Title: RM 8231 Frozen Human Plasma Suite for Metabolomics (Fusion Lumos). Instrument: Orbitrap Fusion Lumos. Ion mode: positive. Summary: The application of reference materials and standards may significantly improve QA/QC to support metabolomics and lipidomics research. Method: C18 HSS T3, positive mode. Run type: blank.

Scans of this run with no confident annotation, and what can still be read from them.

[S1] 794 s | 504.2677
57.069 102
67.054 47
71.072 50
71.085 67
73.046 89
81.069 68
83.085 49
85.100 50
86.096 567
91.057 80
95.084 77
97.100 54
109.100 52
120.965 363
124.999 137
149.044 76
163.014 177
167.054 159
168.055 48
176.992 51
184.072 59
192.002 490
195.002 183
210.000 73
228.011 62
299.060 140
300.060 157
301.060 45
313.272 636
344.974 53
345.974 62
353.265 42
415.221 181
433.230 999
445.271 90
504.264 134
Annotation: C22H44NNaO8P+; most likely C22H44NO8P as [M+Na]+. No structure assigned. Likely class: Glycerophospholipids. Confidence 0.79.
Peaks:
  57.069 C4H9+
  67.054 C5H7+
  71.085 C5H11+
  81.069 C6H9+
  83.085 C6H11+
  85.100 C6H13+
  86.096 C5H12N+
  95.084 C7H11+
  97.100 C7H13+
  109.100 C8H13+
  149.044 C5H9O5+
  176.992 C3H7NaO5P+
  192.002 C3H8NNaO5P+
  195.002 C3H9NaO6P+
  313.272 C19H37O3+
  353.265 C21H37O4+
  415.221 C21H36O6P+ loss of CH8NNaO2
  504.264 C22H44NNaO8P+ (precursor)

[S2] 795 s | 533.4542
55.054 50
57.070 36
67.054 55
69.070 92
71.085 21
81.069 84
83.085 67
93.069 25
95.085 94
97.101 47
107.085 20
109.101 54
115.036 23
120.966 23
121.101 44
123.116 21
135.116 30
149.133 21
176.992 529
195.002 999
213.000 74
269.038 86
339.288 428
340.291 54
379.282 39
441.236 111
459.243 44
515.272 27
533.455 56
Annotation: Best ion formula, uncertain: C34H61O4+. Some main peaks are unassigned, so the spectrum may be mixed.

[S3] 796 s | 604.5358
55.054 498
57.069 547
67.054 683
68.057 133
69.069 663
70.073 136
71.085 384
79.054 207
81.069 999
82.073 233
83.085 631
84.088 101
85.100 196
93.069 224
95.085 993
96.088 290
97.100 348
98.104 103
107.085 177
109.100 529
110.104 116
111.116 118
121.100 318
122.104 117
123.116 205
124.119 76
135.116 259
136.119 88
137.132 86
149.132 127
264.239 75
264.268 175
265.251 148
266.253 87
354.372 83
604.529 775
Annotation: Low-mass fragments fit 149.132 C11H17+, 137.132 C10H17+, 135.116 C10H15+, 123.116 C9H15+, 121.100 C9H13+, 111.116 C8H15+, 109.100 C8H13+, 107.085 C8H11+, 97.100 C7H13+, 95.085 C7H11+, 93.069 C7H9+, 85.100 C6H13+, 83.085 C6H11+, 81.069 C6H9+, 79.054 C6H7+, 71.085 C5H11+, 69.069 C5H9+, 67.054 C5H7+, 57.069 C4H9+, 55.054 C4H7+.
